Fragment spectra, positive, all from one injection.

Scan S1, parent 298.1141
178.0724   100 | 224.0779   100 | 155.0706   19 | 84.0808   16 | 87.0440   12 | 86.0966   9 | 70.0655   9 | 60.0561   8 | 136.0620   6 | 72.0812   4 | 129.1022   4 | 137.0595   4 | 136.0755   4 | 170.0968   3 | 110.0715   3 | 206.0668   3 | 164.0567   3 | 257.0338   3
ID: Ion formula probably C11H16N5O5+. RT = 1.2 min.
Assigned peaks: 70.0655: C4H8N+ | 84.0808: C5H10N+ | 86.0966: C5H12N+ | 87.0440: C4H7O2+ | 136.0620: C5H6N5+ | 155.0706: C8H11O3+ | 178.0724: C7H8N5O+ | 224.0779: C8H10N5O3+ loss of C3H6O2

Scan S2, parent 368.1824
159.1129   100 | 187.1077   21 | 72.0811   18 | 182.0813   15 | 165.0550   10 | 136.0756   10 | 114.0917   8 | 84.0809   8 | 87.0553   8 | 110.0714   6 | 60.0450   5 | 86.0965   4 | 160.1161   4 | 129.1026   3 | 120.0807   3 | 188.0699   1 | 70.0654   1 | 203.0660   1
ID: Tentatively Ser-Val-Tyr, CC(C)C(NC(=O)C(N)CO)C(=O)NC(Cc1ccc(O)cc1)C(=O)O or a related isomer (C17H25N3O6, [M+H]+). RT = 1.1 min.
Assigned peaks: 60.0450: C2H6NO+ | 72.0811: C4H10N+ | 84.0809: C5H10N+ | 87.0553: C3H7N2O+ | 110.0714: C5H8N3+ | 114.0917: C6H12NO+ | 136.0756: C8H10NO+ | 159.1129: C7H15N2O2+ | 165.0550: C9H9O3+ | 182.0813: C9H12NO3+ | 187.1077: C8H15N2O3+
Chance of each structure for C17H25N3O6 [M+H]+: Ser-Val-Tyr, CC(C)C(NC(=O)C(N)CO)C(=O)NC(Cc1ccc(O)cc1)C(=O)O 0.28 | Val-Ser-Tyr, CC(C)C(N)C(=O)NC(CO)C(=O)NC(Cc1ccc(O)cc1)C(=O)O 0.05 | something else 0.67

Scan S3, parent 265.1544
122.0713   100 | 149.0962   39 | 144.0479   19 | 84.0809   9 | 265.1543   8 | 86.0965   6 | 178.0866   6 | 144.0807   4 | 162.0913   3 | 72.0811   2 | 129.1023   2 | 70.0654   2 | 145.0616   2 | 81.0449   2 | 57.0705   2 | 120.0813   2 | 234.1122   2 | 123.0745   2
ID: Ion formula probably C14H21N2O3+. A better scan would help confirm this. RT = 1.1 min

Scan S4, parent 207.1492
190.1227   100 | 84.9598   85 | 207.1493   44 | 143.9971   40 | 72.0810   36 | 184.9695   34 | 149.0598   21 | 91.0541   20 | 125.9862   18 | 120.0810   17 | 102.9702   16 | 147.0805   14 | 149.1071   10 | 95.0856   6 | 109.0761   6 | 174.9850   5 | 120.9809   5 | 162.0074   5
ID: Ion C12H19N2O+, likely [M+H]+ of C12H18N2O; structure open. RT = 1.1 min

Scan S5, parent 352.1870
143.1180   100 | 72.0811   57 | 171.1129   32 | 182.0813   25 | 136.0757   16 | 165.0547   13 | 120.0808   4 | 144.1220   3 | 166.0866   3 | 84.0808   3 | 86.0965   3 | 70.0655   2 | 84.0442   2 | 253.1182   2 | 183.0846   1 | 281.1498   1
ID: Tentatively Ala-Val-Tyr, CC(N)C(=O)NC(C(=O)NC(Cc1ccc(O)cc1)C(=O)O)C(C)C or a related isomer (C17H25N3O5, [M+H]+). Class: Polypeptides. RT = 1.2 min.
Assigned peaks: 72.0811: C4H10N+ | 120.0808: C8H10N+ | 136.0757: C8H10NO+ | 143.1180: C7H15N2O+ | 165.0547: C9H9O3+ | 171.1129: C8H15N2O2+ | 182.0813: C9H12NO3+
Chance of each structure for C17H25N3O5 [M+H]+: Ala-Val-Tyr, CC(N)C(=O)NC(C(=O)NC(Cc1ccc(O)cc1)C(=O)O)C(C)C 0.51 | Val-Ala-Tyr, CC(NC(=O)C(N)C(C)C)C(=O)NC(Cc1ccc(O)cc1)C(=O)O 0.10 | Gly-Leu-Tyr, CC(C)CC(NC(=O)CN)C(=O)NC(Cc1ccc(O)cc1)C(=O)O 0.08 | something else 0.31

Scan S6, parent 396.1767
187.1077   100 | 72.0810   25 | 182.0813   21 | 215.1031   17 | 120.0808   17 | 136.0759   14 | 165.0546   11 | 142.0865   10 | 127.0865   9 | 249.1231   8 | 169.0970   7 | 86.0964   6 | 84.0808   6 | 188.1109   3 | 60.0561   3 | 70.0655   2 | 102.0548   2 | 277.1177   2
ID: Tentatively Asp-Val-Tyr, CC(C)C(NC(=O)C(N)CC(=O)O)C(=O)NC(Cc1ccc(O)cc1)C(=O)O or a related isomer (C18H25N3O7, [M+H]+). Class: Polypeptides. RT = 1.2 min.
Assigned peaks: 72.0810: C4H10N+ | 84.0808: C5H10N+ | 86.0964: C5H12N+ | 120.0808: C8H10N+ | 127.0865: C6H11N2O+ | 136.0759: C8H10NO+ | 142.0865: C7H12NO2+ | 165.0546: C9H9O3+ | 169.0970: C8H13N2O2+ | 182.0813: C9H12NO3+ | 187.1077: C8H15N2O3+ | 215.1031: C9H15N2O4+ | 249.1231: C13H17N2O3+
Chance of each structure for C18H25N3O7 [M+H]+: Asp-Val-Tyr, CC(C)C(NC(=O)C(N)CC(=O)O)C(=O)NC(Cc1ccc(O)cc1)C(=O)O 0.61 | Val-Asp-Tyr, CC(C)C(N)C(=O)NC(CC(=O)O)C(=O)NC(Cc1ccc(O)cc1)C(=O)O 0.06 | something else 0.33

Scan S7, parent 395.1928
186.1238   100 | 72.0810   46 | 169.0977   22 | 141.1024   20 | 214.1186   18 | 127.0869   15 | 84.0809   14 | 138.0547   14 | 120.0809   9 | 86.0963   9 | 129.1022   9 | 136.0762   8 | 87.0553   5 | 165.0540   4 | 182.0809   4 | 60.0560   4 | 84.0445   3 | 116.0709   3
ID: Tentatively Asn-Val-Tyr, CC(C)C(NC(=O)C(N)CC(N)=O)C(=O)NC(Cc1ccc(O)cc1)C(=O)O or a related isomer (C18H26N4O6, [M+H]+). RT = 1.1 min.
Assigned peaks: 72.0810: C4H10N+ | 84.0809: C5H10N+ | 86.0963: C5H12N+ | 87.0553: C3H7N2O+ | 120.0809: C8H10N+ | 127.0869: C6H11N2O+ | 129.1022: C6H13N2O+ | 136.0762: C8H10NO+ | 138.0547: C7H8NO2+ | 141.1024: C7H13N2O+ | 165.0540: C9H9O3+ | 169.0977: C8H13N2O2+ | 182.0809: C9H12NO3+ | 186.1238: C8H16N3O2+ | 214.1186: C9H16N3O3+
Chance of each structure for C18H26N4O6 [M+H]+: Asn-Val-Tyr, CC(C)C(NC(=O)C(N)CC(N)=O)C(=O)NC(Cc1ccc(O)cc1)C(=O)O 0.53 | Val-Asn-Tyr, CC(C)C(N)C(=O)NC(CC(N)=O)C(=O)NC(Cc1ccc(O)cc1)C(=O)O 0.04 | something else 0.43

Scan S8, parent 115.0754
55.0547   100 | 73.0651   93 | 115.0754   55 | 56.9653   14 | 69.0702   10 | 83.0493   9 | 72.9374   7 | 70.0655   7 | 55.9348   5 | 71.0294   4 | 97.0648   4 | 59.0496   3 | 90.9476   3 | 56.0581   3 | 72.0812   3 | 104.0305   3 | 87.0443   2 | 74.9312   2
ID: Ion C6H11O2+, likely [M+H]+ of C6H10O2; structure open. RT = 1.2 min.
Assigned peaks: 55.0547: C4H7+ loss of C2H4O2 | 69.0702: C5H9+ loss of CH2O2 | 73.0651: C4H9O+ loss of C2H2O | 83.0493: C5H7O+ loss of CH4O | 115.0754: C6H11O2+ (precursor)
Chance of each structure for C6H10O2 [M+H]+: Methyl 4-pentenoate, C=CCCC(=O)OC 0.10 | something else 0.90

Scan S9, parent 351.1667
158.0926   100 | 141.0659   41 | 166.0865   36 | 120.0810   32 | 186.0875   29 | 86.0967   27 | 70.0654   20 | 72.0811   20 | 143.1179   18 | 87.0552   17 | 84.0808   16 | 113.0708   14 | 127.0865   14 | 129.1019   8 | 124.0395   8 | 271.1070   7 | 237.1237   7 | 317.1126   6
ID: Likely Asn-Ala-Phe, CC(NC(=O)C(N)CC(N)=O)C(=O)NC(Cc1ccccc1)C(=O)O or a close isomer (C16H22N4O5, [M+H]+). Class: Polypeptides. RT = 1.3 min.
Assigned peaks: 70.0654: C4H8N+ | 72.0811: C4H10N+ | 84.0808: C5H10N+ | 86.0967: C5H12N+ | 87.0552: C3H7N2O+ | 113.0708: C5H9N2O+ | 120.0810: C8H10N+ | 124.0395: C6H6NO2+ | 127.0865: C6H11N2O+ | 129.1019: C6H13N2O+ | 141.0659: C6H9N2O2+ | 143.1179: C7H15N2O+ | 158.0926: C6H12N3O2+ | 166.0865: C9H12NO2+ | 186.0875: C7H12N3O3+ | 237.1237: C12H17N2O3+ | 271.1070: C15H15N2O3+ loss of CH8N2O2
Chance of each structure for C16H22N4O5 [M+H]+: Asn-Ala-Phe, CC(NC(=O)C(N)CC(N)=O)C(=O)NC(Cc1ccccc1)C(=O)O 0.76 | something else 0.24

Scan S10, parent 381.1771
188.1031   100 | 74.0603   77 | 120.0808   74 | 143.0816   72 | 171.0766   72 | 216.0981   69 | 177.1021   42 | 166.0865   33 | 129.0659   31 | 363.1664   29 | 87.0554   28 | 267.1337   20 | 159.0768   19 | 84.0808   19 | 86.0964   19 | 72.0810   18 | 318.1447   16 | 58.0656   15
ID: Likely Asn-Thr-Phe, CC(O)C(NC(=O)C(N)CC(N)=O)C(=O)NC(Cc1ccccc1)C(=O)O or a close isomer (C17H24N4O6, [M+H]+). Class: Polypeptides. RT = 1.1 min.
Assigned peaks: 58.0656: C3H8N+ | 72.0810: C4H10N+ | 74.0603: C3H8NO+ | 84.0808: C5H10N+ | 86.0964: C5H12N+ | 87.0554: C3H7N2O+ | 120.0808: C8H10N+ | 129.0659: C5H9N2O2+ | 143.0816: C6H11N2O2+ | 159.0768: C6H11N2O3+ | 166.0865: C9H12NO2+ | 171.0766: C7H11N2O3+ | 177.1021: C10H13N2O+ | 188.1031: C7H14N3O3+ | 216.0981: C8H14N3O4+ | 267.1337: C13H19N2O4+ | 318.1447: C16H20N3O4+ loss of CH5NO2 | 363.1664: C17H23N4O5+ loss of H2O
Chance of each structure for C17H24N4O6 [M+H]+: Asn-Thr-Phe, CC(O)C(NC(=O)C(N)CC(N)=O)C(=O)NC(Cc1ccccc1)C(=O)O 0.71 | something else 0.29

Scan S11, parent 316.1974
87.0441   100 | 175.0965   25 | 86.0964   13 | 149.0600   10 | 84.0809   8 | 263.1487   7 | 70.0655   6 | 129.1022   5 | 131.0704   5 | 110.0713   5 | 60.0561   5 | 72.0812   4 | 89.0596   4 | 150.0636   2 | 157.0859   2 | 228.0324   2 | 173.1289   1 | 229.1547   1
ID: Low-mass fragments fit 129.1022 C6H13N2O+, 87.0441 C4H7O2+, 86.0964 C5H12N+, 84.0809 C5H10N+, 70.0655 C4H8N+. Formula candidates: C13H26N5O4+, score 0.27. RT = 1.0 min

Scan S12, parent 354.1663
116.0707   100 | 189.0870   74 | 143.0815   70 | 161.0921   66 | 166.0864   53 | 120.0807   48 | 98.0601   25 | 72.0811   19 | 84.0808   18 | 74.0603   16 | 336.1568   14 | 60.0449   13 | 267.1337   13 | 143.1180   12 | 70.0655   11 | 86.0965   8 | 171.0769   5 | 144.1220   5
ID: Likely Ser-Thr-Phe, CC(O)C(NC(=O)C(N)CO)C(=O)NC(Cc1ccccc1)C(=O)O or a close isomer (C16H23N3O6, [M+H]+). Class: Polypeptides. RT = 1.2 min.
Assigned peaks: 60.0449: C2H6NO+ | 70.0655: C4H8N+ | 72.0811: C4H10N+ | 74.0603: C3H8NO+ | 84.0808: C5H10N+ | 86.0965: C5H12N+ | 98.0601: C5H8NO+ | 116.0707: C5H10NO2+ | 120.0807: C8H10N+ | 143.0815: C6H11N2O2+ | 143.1180: C7H15N2O+ | 161.0921: C6H13N2O3+ | 166.0864: C9H12NO2+ | 171.0769: C7H11N2O3+ | 189.0870: C7H13N2O4+ | 267.1337: C13H19N2O4+ loss of C3H5NO2 | 336.1568: C16H22N3O5+ loss of H2O
Chance of each structure for C16H23N3O6 [M+H]+: Ser-Thr-Phe, CC(O)C(NC(=O)C(N)CO)C(=O)NC(Cc1ccccc1)C(=O)O 0.73 | something else 0.27

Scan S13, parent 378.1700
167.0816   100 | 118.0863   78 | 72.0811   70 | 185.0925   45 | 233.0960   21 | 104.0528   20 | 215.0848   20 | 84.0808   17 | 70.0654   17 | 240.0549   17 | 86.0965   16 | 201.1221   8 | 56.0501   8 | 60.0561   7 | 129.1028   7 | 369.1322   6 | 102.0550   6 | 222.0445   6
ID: Ion C15H28N3O6S+, likely [M+H]+ of C15H27N3O6S; structure open. A better scan would help confirm this. RT = 1.2 min.
Assigned peaks: 56.0501: C3H6N+ | 70.0654: C4H8N+ | 72.0811: C4H10N+ | 84.0808: C5H10N+ | 86.0965: C5H12N+ | 102.0550: C4H8NO2+ | 104.0528: C4H10NS+ | 118.0863: C5H12NO2+ | 129.1028: C6H13N2O+ | 167.0816: C8H11N2O2+ | 185.0925: C8H13N2O3+ | 215.0848: C9H15N2O2S+ | 233.0960: C9H17N2O3S+
Chance of each structure for C15H27N3O6S [M+H]+: Val-Glu-Met, CSCCC(NC(=O)C(CCC(=O)O)NC(=O)C(N)C(C)C)C(=O)O 0.36 | something else 0.64

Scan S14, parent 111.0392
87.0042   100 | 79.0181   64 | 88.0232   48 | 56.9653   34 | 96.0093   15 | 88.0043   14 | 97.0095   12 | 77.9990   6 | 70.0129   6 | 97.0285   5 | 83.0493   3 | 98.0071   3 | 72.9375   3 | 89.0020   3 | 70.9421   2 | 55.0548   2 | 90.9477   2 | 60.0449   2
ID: Unassigned. RT = 1.3 min

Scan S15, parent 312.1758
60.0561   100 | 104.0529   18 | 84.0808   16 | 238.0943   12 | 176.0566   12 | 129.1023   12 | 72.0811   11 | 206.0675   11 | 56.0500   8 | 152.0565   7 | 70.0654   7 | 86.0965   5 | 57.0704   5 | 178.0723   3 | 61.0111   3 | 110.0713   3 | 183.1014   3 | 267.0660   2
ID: Low-mass fragments fit 129.1023 C6H13N2O+, 86.0965 C5H12N+, 84.0808 C5H10N+, 72.0811 C4H10N+, 70.0654 C4H8N+, 56.0500 C3H6N+. RT = 1.0 min

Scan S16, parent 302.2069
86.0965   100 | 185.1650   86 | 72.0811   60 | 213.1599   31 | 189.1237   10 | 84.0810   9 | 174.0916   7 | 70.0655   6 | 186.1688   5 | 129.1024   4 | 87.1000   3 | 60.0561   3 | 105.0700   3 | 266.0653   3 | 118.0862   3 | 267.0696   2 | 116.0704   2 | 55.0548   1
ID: Tentatively Ile-Val-Ala, CCC(C)C(N)C(=O)NC(C(=O)NC(C)C(=O)O)C(C)C or a related isomer (C14H27N3O4, [M+H]+). Class: Polypeptides. RT = 1.0 min.
Assigned peaks: 70.0655: C4H8N+ | 72.0811: C4H10N+ | 84.0810: C5H10N+ | 86.0965: C5H12N+ | 174.0916: C11H12NO+ | 185.1650: C10H21N2O+ | 189.1237: C8H17N2O3+ | 213.1599: C11H21N2O2+ loss of C3H7NO2
Chance of each structure for C14H27N3O4 [M+H]+: Ile-Val-Ala, CCC(C)C(N)C(=O)NC(C(=O)NC(C)C(=O)O)C(C)C 0.24 | Val-Ile-Ala, CCC(C)C(NC(=O)C(N)C(C)C)C(=O)NC(C)C(=O)O 0.04 | Leu-Val-Ala, CC(C)CC(N)C(=O)NC(C(=O)NC(C)C(=O)O)C(C)C 0.03 | something else 0.69

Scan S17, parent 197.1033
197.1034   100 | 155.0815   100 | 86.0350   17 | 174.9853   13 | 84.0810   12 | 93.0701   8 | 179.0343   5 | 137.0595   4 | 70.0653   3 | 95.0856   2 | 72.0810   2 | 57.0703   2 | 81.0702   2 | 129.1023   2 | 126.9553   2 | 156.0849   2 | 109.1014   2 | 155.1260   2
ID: Low-mass fragments fit 155.0815 C7H11N2O2+, 93.0701 C7H9+, 84.0810 C5H10N+. Formula candidates: C8H13N4O2+, score 0.38. RT = 1.1 min

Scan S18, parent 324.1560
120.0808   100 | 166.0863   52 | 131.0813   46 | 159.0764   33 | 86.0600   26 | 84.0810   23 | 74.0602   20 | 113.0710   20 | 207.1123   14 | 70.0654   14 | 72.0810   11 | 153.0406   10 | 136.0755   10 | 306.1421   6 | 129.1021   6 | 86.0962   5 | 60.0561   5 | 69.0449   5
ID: Likely Ala-Ser-Phe, CC(N)C(=O)NC(CO)C(=O)NC(Cc1ccccc1)C(=O)O or a close isomer (C15H21N3O5, [M+H]+). Class: Polypeptides. RT = 1.1 min.
Assigned peaks: 69.0449: C3H5N2+ | 70.0654: C4H8N+ | 72.0810: C4H10N+ | 74.0602: C3H8NO+ | 84.0810: C5H10N+ | 86.0600: C4H8NO+ | 86.0962: C5H12N+ | 113.0710: C5H9N2O+ | 120.0808: C8H10N+ | 129.1021: C6H13N2O+ | 131.0813: C5H11N2O2+ | 136.0755: C8H10NO+ | 159.0764: C6H11N2O3+ | 166.0863: C9H12NO2+ | 207.1123: C11H15N2O2+
Chance of each structure for C15H21N3O5 [M+H]+: Ala-Ser-Phe, CC(N)C(=O)NC(CO)C(=O)NC(Cc1ccccc1)C(=O)O 0.74 | something else 0.26

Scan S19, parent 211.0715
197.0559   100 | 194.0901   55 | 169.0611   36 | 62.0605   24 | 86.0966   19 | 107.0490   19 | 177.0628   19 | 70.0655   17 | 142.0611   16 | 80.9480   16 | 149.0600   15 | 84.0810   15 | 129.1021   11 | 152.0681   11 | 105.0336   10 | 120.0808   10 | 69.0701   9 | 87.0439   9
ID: Ion formula probably C9H11N2O4+. RT = 1.1 min

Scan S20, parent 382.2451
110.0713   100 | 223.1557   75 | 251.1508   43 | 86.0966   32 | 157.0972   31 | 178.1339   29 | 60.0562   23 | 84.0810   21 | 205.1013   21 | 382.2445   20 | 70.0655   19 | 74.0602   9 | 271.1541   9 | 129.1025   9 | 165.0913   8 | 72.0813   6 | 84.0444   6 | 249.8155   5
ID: Tentatively CCC(C)C(NC(=O)C(NC(=O)C(N)Cc1cnc[nH]1)C(C)CC)C(=O)O or a related isomer (C18H31N5O4, [M+H]+). Class: Polypeptides. RT = 1.2 min.
Assigned peaks: 70.0655: C4H8N+ | 72.0813: C4H10N+ | 74.0602: C3H8NO+ | 84.0444: C4H6NO+ | 84.0810: C5H10N+ | 86.0966: C5H12N+ | 110.0713: C5H8N3+ | 129.1025: C6H13N2O+ | 157.0972: C7H13N2O2+ | 165.0913: C10H13O2+ | 178.1339: C10H16N3+ | 223.1557: C11H19N4O+ | 251.1508: C12H19N4O2+ | 271.1541: C15H19N4O+ | 382.2445: C18H32N5O4+ (precursor)
Chance of each structure for C18H31N5O4 [M+H]+: CC(C)CC(NC(=O)C(CC(C)C)NC(=O)C(N)Cc1cnc[nH]1)C(=O)O 0.16 | CCC(C)C(NC(=O)C(CC(C)C)NC(=O)C(N)Cc1cnc[nH]1)C(=O)O 0.08 | CCC(C)C(NC(=O)C(NC(=O)C(N)Cc1cnc[nH]1)C(C)CC)C(=O)O 0.08 | CCC(C)C(NC(=O)C(N)Cc1cnc[nH]1)C(=O)NC(CC(C)C)C(=O)O 0.06 | something else 0.62

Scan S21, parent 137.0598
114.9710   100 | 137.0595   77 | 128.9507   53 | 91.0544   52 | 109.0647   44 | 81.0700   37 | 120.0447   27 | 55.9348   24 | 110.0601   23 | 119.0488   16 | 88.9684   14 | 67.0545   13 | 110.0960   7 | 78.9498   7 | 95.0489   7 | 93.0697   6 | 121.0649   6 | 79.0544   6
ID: Ion formula C8H9O2+; adduct and structure open. RT = 1.2 min

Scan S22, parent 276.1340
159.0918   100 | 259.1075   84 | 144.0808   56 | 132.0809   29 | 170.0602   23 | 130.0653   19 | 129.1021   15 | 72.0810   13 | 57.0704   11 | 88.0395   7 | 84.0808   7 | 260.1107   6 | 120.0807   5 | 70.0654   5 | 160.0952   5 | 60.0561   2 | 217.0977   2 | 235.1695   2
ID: Likely tryptophylalanine, CC(NC(=O)C(N)Cc1c[nH]c2ccccc12)C(=O)O or a close isomer (C14H17N3O3, [M+H]+). Class: Carboxylic acids and derivatives. RT = 1.1 min.
Assigned peaks: 57.0704: C4H9+ | 70.0654: C4H8N+ | 72.0810: C4H10N+ | 84.0808: C5H10N+ | 88.0395: C3H6NO2+ | 120.0807: C8H10N+ | 129.1021: C6H13N2O+ | 130.0653: C9H8N+ | 132.0809: C9H10N+ | 144.0808: C10H10N+ | 159.0918: C10H11N2+ | 170.0602: C11H8NO+ | 259.1075: C14H15N2O3+ loss of NH3
Chance of each structure for C14H17N3O3 [M+H]+: tryptophylalanine, CC(NC(=O)C(N)Cc1c[nH]c2ccccc12)C(=O)O 0.74 | something else 0.26

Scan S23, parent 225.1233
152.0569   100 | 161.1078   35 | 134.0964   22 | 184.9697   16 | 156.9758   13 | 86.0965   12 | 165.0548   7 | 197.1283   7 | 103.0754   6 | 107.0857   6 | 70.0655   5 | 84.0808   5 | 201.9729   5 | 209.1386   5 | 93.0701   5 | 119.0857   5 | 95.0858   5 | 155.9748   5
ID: Ion formula probably C11H17N2O3+. RT = 1.3 min

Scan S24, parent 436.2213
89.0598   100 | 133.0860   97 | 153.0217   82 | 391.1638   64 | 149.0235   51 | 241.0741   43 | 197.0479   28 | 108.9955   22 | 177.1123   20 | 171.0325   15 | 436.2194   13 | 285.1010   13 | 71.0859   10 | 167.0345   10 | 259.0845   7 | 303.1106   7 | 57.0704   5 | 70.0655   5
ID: Losses from the precursor: C2H7N to 391.1638. Low-mass fragments fit 133.0860 C6H13O3+, 89.0598 C4H9O2+, 71.0859 C5H11+. RT = 1.3 min

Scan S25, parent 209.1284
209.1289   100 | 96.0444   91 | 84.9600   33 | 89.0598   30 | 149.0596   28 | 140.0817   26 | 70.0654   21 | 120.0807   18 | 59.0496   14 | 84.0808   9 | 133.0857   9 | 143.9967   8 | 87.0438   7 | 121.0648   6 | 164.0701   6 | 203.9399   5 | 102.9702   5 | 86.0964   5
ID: Ion formula probably C11H17N2O2+. RT = 1.0 min.
Assigned peaks: 59.0496: C3H7O+ | 70.0654: C4H8N+ | 84.0808: C5H10N+ | 86.0964: C5H12N+ | 87.0438: C4H7O2+ | 96.0444: C5H6NO+ | 120.0807: C8H10N+ loss of C3H7NO2 | 121.0648: C8H9O+ loss of C3H8N2O | 149.0596: C9H9O2+ loss of C2H8N2 | 164.0701: C9H10NO2+ loss of C2H7N | 209.1289: C11H17N2O2+ (precursor)

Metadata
Source: Homo sapiens
Instrument: Q Exactive
Preparation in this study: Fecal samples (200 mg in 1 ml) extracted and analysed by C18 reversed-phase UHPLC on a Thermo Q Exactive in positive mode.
This injection: material: stool; method: C18 RP UHPLC positive, Q Exactive; treatment: stored in buffer
Project: Neurogerm Core buffer-stored samples.
